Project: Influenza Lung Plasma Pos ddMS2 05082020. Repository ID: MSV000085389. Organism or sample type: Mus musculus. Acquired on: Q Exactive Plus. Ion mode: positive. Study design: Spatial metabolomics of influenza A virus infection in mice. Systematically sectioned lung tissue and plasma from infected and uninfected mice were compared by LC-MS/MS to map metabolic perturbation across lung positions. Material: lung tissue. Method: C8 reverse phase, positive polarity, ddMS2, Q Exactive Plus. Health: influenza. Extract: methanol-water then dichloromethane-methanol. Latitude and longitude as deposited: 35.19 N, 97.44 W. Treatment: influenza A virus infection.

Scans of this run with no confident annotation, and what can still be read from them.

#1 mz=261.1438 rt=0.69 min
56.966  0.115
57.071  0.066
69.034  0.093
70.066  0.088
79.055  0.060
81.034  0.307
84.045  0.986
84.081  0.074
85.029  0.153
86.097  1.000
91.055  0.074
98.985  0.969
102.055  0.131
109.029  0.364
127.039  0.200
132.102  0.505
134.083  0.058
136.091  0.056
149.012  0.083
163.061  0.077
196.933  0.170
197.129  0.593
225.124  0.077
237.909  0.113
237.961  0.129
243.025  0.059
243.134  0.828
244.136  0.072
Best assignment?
[M+H]+ of C11H20N2O5; a weak lead is Glu-Leu, CC(C)CC(NC(=O)C(N)CCC(=O)O)C(=O)O or something close to it. Class: Carboxylic acids and derivatives. Estimated probability 0.52.
Peak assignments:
m/z 57.071 C4H9+
m/z 69.034 C4H5O+
m/z 70.066 C4H8N+
m/z 79.055 C6H7+
m/z 81.034 C5H5O+
m/z 84.045 C4H6NO+
m/z 84.081 C5H10N+
m/z 85.029 C4H5O2+
m/z 86.097 C5H12N+
m/z 91.055 C7H7+
m/z 102.055 C4H8NO2+
m/z 109.029 C6H5O2+
m/z 127.039 C6H7O3+
m/z 132.102 C6H14NO2+
m/z 163.061 C6H11O5+
m/z 197.129 C10H17N2O2+
m/z 225.124 C11H17N2O3+
m/z 243.134 C11H19N2O4+
Possible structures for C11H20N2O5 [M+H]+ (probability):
Glu-Leu, CC(C)CC(NC(=O)C(N)CCC(=O)O)C(=O)O: 41%
other: 59%

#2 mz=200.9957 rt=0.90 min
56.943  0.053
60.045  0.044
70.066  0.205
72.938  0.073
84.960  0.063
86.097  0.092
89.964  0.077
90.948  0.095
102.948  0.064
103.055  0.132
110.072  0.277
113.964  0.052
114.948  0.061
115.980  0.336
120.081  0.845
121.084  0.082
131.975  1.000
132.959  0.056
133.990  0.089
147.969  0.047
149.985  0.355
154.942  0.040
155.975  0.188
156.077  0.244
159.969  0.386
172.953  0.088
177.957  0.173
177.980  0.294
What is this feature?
Reads as inorganic or metal-containing ion. Estimated probability 0.80.

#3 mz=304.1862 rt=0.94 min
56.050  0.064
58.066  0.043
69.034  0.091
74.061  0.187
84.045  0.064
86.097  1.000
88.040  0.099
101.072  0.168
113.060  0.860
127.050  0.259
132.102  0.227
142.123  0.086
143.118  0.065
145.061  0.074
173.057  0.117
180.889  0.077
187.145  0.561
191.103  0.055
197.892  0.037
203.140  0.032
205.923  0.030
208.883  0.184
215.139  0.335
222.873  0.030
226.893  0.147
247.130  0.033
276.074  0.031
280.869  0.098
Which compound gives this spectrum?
[M+H]+ of C13H25N3O5; a weak lead is Thr-Ala-Ile, CCC(C)C(NC(=O)C(C)NC(=O)C(N)C(C)O)C(=O)O or something close to it. Class: Polypeptides. Estimated probability 0.51.
Peak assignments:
m/z 56.050 C3H6N+
m/z 58.066 C3H8N+
m/z 69.034 C4H5O+
m/z 74.061 C3H8NO+
m/z 84.045 C4H6NO+
m/z 86.097 C5H12N+
m/z 88.040 C3H6NO2+
m/z 101.072 C4H9N2O+
m/z 113.060 C6H9O2+
m/z 127.050 C5H7N2O2+
m/z 132.102 C6H14NO2+
m/z 142.123 C8H16NO+
m/z 143.118 C7H15N2O+
m/z 145.061 C5H9N2O3+
m/z 173.057 C6H9N2O4+
m/z 187.145 C9H19N2O2+
m/z 191.103 C7H15N2O4+
m/z 215.139 C10H19N2O3+

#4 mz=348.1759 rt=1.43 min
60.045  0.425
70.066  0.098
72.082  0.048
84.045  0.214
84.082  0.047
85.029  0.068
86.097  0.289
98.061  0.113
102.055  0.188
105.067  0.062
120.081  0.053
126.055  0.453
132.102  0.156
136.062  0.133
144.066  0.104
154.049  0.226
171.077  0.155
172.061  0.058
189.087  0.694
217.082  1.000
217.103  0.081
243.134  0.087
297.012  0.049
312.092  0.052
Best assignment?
[M+H]+ of C14H25N3O7; a weak lead is Ser-Glu-Ile, CCC(C)C(NC(=O)C(CCC(=O)O)NC(=O)C(N)CO)C(=O)O or something close to it. Estimated probability 0.51.
Peak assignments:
m/z 60.045 C2H6NO+
m/z 70.066 C4H8N+
m/z 72.082 C4H10N+
m/z 84.045 C4H6NO+
m/z 84.082 C5H10N+
m/z 85.029 C4H5O2+
m/z 86.097 C5H12N+
m/z 98.061 C5H8NO+
m/z 102.055 C4H8NO2+
m/z 105.067 C3H9N2O2+
m/z 120.081 C8H10N+
m/z 126.055 C6H8NO2+
m/z 132.102 C6H14NO2+
m/z 136.062 C4H10NO4+
m/z 144.066 C6H10NO3+
m/z 171.077 C7H11N2O3+
m/z 172.061 C7H10NO4+
m/z 189.087 C7H13N2O4+
m/z 217.082 C8H13N2O5+
m/z 243.134 C11H19N2O4+
Possible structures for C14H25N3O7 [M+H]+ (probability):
Ser-Glu-Ile, CCC(C)C(NC(=O)C(CCC(=O)O)NC(=O)C(N)CO)C(=O)O: 12%
Ser-Glu-Leu, CC(C)CC(NC(=O)C(CCC(=O)O)NC(=O)C(N)CO)C(=O)O: 12%
other: 76%

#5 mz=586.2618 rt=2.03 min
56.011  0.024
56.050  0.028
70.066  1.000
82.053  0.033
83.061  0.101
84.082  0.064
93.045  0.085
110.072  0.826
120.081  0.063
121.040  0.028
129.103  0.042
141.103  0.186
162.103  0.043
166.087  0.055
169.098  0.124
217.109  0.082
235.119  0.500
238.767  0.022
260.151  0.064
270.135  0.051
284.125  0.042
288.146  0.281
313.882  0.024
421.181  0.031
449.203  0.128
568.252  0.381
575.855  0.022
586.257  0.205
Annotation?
Low-mass fragments fit 141.103 C7H13N2O+, 120.081 C8H10N+, 110.072 C5H8N3+, 93.045 C5H5N2+, 84.082 C5H10N+, 83.061 C4H7N2+, 70.066 C4H8N+. Commonly read as 110.072 (histidine immonium), 70.066 (proline immonium), though other structures fit.

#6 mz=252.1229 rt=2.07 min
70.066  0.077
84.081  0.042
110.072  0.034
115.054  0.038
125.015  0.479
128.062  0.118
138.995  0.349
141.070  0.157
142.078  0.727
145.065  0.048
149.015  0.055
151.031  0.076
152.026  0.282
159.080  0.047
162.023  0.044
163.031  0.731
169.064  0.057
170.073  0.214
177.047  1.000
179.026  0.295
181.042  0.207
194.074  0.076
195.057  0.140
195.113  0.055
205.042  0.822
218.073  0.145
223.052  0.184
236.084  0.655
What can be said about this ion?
Low-mass fragments fit 70.066 C4H8N+.

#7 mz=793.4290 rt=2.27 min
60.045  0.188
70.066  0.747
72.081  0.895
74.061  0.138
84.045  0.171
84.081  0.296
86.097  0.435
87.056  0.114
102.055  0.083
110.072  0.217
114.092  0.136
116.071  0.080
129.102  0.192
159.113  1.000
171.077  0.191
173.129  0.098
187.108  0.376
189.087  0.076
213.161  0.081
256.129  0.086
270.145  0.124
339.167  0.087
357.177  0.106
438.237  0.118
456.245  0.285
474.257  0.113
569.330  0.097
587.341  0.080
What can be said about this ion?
Low-mass fragments fit 173.129 C8H17N2O2+, 171.077 C7H11N2O3+, 116.071 C5H10NO2+, 114.092 C6H12NO+, 110.072 C5H8N3+, 102.055 C4H8NO2+, 87.056 C3H7N2O+, 86.097 C5H12N+, 84.081 C5H10N+, 84.045 C4H6NO+, 74.061 C3H8NO+, 72.081 C4H10N+, 70.066 C4H8N+, 60.045 C2H6NO+. Commonly read as 110.072 (histidine immonium), 86.097 (leucine or isoleucine immonium), 84.081 (lysine or pipecolate immonium), though other structures fit.

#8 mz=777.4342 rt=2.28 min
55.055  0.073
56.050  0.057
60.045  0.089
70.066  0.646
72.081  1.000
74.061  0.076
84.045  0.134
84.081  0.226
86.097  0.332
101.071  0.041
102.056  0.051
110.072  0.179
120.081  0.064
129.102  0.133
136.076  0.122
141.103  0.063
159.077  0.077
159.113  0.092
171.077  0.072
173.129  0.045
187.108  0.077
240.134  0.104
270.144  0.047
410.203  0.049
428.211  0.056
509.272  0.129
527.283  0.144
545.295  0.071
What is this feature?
Low-mass fragments fit 171.077 C7H11N2O3+, 159.077 C6H11N2O3+, 141.103 C7H13N2O+, 136.076 C8H10NO+, 120.081 C8H10N+, 110.072 C5H8N3+, 102.056 C4H8NO2+, 86.097 C5H12N+, 84.081 C5H10N+, 84.045 C4H6NO+, 74.061 C3H8NO+, 72.081 C4H10N+, 70.066 C4H8N+, 60.045 C2H6NO+, 56.050 C3H6N+, 55.055 C4H7+. Commonly read as 110.072 (histidine immonium), 86.097 (leucine or isoleucine immonium), 84.081 (lysine or pipecolate immonium), though other structures fit.

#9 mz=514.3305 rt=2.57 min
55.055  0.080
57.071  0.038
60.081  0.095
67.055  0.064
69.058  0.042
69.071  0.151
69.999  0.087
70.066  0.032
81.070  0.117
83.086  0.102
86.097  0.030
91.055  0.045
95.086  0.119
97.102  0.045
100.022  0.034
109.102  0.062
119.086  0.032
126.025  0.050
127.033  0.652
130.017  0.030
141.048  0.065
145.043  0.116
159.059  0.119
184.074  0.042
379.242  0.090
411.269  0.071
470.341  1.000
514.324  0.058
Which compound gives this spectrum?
Low-mass fragments fit 109.102 C8H13+, 95.086 C7H11+, 83.086 C6H11+, 81.070 C6H9+, 69.071 C5H9+, 67.055 C5H7+, 60.081 C3H10N+, 55.055 C4H7+.

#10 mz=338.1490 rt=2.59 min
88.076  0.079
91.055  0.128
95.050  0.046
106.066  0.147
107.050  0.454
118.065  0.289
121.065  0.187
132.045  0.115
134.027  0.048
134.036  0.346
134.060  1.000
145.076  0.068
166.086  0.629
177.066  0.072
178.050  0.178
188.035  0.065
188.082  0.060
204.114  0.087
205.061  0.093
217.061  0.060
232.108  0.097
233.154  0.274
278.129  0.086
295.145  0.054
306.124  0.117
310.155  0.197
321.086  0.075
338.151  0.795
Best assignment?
Ranked ion formulas (unconfirmed): C19H20N3O3+ 0.84. If right, neutral C19H19N3O3, [M+H]+. Assuming C19H20N3O3+: peaks explained: 306.124 C18H16N3O2+, 295.145 C18H19N2O2+, 278.129 C17H16N3O+, 217.061 C11H9N2O3+, 205.061 C10H9N2O3+, 204.114 C11H14N3O+, 188.082 C10H10N3O+, 188.035 C10H6NO3+, 178.050 C9H8NO3+, 177.066 C9H9N2O2+, 166.086 C9H12NO2+, 145.076 C9H9N2+, 134.060 C8H8NO+, 132.045 C8H6NO+, 121.065 C8H9O+, 118.065 C8H8N+, 107.050 C7H7O+, 106.066 C7H8N+, 95.050 C6H7O+, 91.055 C7H7+, 88.076 C4H10NO+. Precursor loses CH4O to 306.124.

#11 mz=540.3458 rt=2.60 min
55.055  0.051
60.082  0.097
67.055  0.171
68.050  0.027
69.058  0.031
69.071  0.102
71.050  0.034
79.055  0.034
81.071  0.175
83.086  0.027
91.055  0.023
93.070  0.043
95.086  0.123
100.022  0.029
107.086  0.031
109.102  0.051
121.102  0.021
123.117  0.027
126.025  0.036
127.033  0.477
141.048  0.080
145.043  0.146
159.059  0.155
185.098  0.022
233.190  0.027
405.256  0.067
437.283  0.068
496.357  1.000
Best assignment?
Ranked ion formulas (unconfirmed): C28H50N3O5S+ 0.37. Low-mass fragments fit 109.102 C8H13+, 95.086 C7H11+, 81.071 C6H9+, 69.071 C5H9+, 67.055 C5H7+, 60.082 C3H10N+, 55.055 C4H7+.

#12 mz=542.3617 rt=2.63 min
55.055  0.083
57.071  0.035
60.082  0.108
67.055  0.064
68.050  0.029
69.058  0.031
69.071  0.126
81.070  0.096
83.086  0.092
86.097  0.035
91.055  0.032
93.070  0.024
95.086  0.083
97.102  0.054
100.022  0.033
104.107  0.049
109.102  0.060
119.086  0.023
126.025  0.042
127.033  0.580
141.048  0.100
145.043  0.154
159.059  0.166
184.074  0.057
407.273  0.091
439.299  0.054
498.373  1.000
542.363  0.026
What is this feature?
Low-mass fragments fit 109.102 C8H13+, 97.102 C7H13+, 95.086 C7H11+, 83.086 C6H11+, 81.070 C6H9+, 69.071 C5H9+, 67.055 C5H7+, 60.082 C3H10N+, 55.055 C4H7+.

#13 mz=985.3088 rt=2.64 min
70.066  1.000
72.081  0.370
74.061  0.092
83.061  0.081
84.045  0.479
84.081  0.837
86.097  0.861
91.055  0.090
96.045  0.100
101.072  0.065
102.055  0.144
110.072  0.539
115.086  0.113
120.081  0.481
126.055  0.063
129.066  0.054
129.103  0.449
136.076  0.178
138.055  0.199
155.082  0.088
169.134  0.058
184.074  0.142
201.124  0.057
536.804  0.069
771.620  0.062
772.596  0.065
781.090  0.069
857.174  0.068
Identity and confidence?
Low-mass fragments fit 169.134 C9H17N2O+, 155.082 C7H11N2O2+, 138.055 C7H8NO2+, 129.103 C6H13N2O+, 129.066 C5H9N2O2+, 126.055 C6H8NO2+, 120.081 C8H10N+, 115.086 C5H11N2O+, 110.072 C5H8N3+, 102.055 C4H8NO2+, 101.072 C4H9N2O+, 96.045 C5H6NO+, 91.055 C7H7+, 86.097 C5H12N+, 84.081 C5H10N+, 84.045 C4H6NO+, 83.061 C4H7N2+, 74.061 C3H8NO+, 72.081 C4H10N+, 70.066 C4H8N+. Commonly read as 120.081 (phenylalanine immonium), 110.072 (histidine immonium), 84.081 (lysine or pipecolate immonium), though other structures fit.

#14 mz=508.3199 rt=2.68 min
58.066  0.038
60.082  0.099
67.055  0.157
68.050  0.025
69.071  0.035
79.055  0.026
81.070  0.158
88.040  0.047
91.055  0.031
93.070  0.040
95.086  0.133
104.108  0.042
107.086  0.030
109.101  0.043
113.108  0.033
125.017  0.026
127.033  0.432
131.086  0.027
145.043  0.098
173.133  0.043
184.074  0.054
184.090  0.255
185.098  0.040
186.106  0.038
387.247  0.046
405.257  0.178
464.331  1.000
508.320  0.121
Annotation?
Ranked ion formulas (unconfirmed): C27H46N3O4S+ 0.11. Low-mass fragments fit 95.086 C7H11+, 81.070 C6H9+, 67.055 C5H7+, 60.082 C3H10N+.

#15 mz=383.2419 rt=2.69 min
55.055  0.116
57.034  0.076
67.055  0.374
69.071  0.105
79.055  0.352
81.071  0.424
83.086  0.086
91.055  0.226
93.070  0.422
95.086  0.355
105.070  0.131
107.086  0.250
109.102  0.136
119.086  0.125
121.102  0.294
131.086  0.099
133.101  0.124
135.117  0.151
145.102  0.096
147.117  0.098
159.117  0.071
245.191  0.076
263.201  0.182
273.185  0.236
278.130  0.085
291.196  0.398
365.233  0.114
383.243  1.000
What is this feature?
Ion formula probably C21H35O6+. Estimated probability 0.74.
Peak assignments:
m/z 55.055 C4H7+
m/z 57.034 C3H5O+
m/z 67.055 C5H7+
m/z 69.071 C5H9+
m/z 79.055 C6H7+
m/z 81.071 C6H9+
m/z 83.086 C6H11+
m/z 91.055 C7H7+
m/z 93.070 C7H9+
m/z 95.086 C7H11+
m/z 105.070 C8H9+
m/z 107.086 C8H11+
m/z 109.102 C8H13+
m/z 119.086 C9H11+
m/z 121.102 C9H13+
m/z 131.086 C10H11+
m/z 133.101 C10H13+
m/z 135.117 C10H15+
m/z 145.102 C11H13+
m/z 147.117 C11H15+
m/z 159.117 C12H15+
m/z 245.191 C17H25O+
m/z 263.201 C17H27O2+
m/z 273.185 C18H25O2+
m/z 291.196 C18H27O3+
m/z 365.233 C21H33O5+
m/z 383.243 C21H35O6+ (precursor)

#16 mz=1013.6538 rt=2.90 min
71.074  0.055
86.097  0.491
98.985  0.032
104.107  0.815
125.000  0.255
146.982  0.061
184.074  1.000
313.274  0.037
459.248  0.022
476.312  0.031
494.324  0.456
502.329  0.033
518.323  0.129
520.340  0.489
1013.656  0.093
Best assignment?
Likely the lipid LPC 16:0 (C24H50NO7P, [2M+Na]+). Another ion of the same compound would help confirm this. Estimated probability 0.76.
Peak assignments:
m/z 86.097 C5H12N+
m/z 104.107 C5H14NO+
m/z 146.982 C2H5NaO4P+
m/z 1013.656 C48H100N2NaO14P2+ (precursor)

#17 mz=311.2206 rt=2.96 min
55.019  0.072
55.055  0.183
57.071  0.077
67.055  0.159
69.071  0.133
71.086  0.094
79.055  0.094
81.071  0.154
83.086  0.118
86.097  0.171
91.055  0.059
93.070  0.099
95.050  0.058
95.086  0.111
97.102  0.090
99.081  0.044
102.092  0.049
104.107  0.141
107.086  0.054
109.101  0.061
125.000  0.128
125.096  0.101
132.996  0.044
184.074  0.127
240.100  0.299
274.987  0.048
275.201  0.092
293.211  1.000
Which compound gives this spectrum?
Precursor loses H2O to 293.211. Low-mass fragments fit 109.101 C8H13+, 107.086 C8H11+, 104.107 C5H14NO+, 97.102 C7H13+, 95.086 C7H11+, 95.050 C6H7O+, 93.070 C7H9+, 91.055 C7H7+, 86.097 C5H12N+, 83.086 C6H11+, 81.071 C6H9+, 79.055 C6H7+, 71.086 C5H11+, 69.071 C5H9+, 67.055 C5H7+, 57.071 C4H9+, 55.055 C4H7+, 55.019 C3H3O+.

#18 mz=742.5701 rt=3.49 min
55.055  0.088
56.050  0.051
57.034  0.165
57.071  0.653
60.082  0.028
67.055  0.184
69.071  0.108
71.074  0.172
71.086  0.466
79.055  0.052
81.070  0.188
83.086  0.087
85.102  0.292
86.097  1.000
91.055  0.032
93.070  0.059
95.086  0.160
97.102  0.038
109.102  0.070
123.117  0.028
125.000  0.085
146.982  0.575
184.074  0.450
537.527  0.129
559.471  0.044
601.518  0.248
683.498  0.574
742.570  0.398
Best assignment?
Ion formula probably C40H82NNaO7P+. Estimated probability 0.53.
Peak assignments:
m/z 55.055 C4H7+
m/z 56.050 C3H6N+
m/z 57.034 C3H5O+
m/z 57.071 C4H9+
m/z 67.055 C5H7+
m/z 69.071 C5H9+
m/z 71.086 C5H11+
m/z 79.055 C6H7+
m/z 81.070 C6H9+
m/z 83.086 C6H11+
m/z 85.102 C6H13+
m/z 86.097 C5H12N+
m/z 93.070 C7H9+
m/z 95.086 C7H11+
m/z 109.102 C8H13+
m/z 146.982 C2H5NaO4P+
m/z 537.527 C35H69O3+
m/z 742.570 C40H82NNaO7P+ (precursor)

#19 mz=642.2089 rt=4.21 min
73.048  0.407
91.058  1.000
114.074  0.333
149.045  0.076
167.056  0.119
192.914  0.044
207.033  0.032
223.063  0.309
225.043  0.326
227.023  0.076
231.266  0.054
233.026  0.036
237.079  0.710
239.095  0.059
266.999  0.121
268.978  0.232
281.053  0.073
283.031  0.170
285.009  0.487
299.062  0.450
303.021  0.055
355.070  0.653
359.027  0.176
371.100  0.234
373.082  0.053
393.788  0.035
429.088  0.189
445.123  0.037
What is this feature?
Reads as siloxane background ion. Estimated probability 0.95.
